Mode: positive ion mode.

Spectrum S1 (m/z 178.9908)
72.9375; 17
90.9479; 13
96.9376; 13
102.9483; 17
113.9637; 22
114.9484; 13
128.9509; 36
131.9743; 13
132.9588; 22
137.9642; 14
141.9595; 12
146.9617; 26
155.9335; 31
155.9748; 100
Reads as inorganic or metal-containing ion. Elutes at 11.9 min.

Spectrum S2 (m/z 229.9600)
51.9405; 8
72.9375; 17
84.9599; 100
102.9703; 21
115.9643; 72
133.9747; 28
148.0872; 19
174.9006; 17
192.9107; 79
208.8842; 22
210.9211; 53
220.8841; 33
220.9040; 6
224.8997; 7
Reads as inorganic or metal-containing ion. Elutes at 11.9 min.

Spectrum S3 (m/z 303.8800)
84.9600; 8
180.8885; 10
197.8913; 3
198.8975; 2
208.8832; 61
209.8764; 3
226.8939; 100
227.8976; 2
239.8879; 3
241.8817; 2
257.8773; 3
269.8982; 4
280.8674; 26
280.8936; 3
Reads as inorganic or metal-containing ion. Elutes at 11.9 min.

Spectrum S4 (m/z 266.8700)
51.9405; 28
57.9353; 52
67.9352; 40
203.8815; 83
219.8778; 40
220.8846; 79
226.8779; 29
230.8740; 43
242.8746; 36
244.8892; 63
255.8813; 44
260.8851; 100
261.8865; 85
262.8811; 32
Reads as inorganic or metal-containing ion. Elutes at 11.9 min.

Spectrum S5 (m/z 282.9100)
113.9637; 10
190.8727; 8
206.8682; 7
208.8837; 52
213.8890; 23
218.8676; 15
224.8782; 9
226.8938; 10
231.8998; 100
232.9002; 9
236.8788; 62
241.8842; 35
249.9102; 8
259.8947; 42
Reads as inorganic or metal-containing ion. Elutes at 11.9 min.

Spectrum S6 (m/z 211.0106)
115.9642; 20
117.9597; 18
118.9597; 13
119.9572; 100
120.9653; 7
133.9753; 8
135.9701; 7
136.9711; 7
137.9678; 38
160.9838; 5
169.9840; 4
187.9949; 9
Reads as inorganic or metal-containing ion. Elutes at 11.9 min.

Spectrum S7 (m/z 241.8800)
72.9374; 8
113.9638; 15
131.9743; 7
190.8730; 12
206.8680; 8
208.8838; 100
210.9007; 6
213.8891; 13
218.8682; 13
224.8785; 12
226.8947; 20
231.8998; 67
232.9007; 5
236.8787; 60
Reads as inorganic or metal-containing ion. Elutes at 11.9 min.

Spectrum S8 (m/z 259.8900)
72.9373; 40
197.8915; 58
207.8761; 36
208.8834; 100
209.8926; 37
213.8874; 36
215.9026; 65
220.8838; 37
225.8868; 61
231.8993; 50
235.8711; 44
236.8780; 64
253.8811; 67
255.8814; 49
Reads as inorganic or metal-containing ion. Elutes at 11.9 min.

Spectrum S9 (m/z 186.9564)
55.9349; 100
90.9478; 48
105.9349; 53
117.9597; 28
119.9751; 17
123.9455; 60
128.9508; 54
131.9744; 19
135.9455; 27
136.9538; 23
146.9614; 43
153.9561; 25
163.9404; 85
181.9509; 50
Reads as inorganic or metal-containing ion. Elutes at 11.9 min.

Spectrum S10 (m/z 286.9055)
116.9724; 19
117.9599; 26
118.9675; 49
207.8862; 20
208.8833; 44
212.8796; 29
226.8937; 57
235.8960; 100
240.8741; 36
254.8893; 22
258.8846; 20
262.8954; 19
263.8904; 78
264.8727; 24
Reads as inorganic or metal-containing ion. Elutes at 11.9 min.

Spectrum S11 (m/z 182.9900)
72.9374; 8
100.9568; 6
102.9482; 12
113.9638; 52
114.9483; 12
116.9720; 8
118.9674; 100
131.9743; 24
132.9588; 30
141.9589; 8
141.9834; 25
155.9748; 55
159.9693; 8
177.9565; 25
Reads as inorganic or metal-containing ion. Elutes at 11.9 min.

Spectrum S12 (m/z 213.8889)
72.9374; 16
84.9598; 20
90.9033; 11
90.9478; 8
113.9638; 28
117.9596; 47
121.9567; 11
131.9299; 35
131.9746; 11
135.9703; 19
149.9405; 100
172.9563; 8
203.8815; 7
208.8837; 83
Reads as inorganic or metal-containing ion. Elutes at 11.9 min.

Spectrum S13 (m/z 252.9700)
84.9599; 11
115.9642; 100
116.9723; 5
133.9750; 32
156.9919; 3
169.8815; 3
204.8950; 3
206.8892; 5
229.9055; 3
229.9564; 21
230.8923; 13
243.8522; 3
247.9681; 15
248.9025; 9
Reads as inorganic or metal-containing ion. Elutes at 11.9 min.

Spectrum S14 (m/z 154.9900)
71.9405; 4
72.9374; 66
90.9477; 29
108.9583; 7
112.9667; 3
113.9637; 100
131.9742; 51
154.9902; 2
Reads as inorganic or metal-containing ion. Elutes at 11.9 min.

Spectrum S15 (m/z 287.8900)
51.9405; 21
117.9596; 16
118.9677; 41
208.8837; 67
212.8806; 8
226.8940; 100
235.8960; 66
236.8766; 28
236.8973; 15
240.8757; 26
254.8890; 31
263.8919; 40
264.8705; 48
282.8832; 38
Reads as inorganic or metal-containing ion. Elutes at 11.9 min.

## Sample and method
Organism: Mus musculus
Instrument: Q Exactive
Run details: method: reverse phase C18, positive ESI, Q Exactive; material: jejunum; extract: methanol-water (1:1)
Study: ABX 3D Mouse Plates 1-16
Keywords: 3DMouse
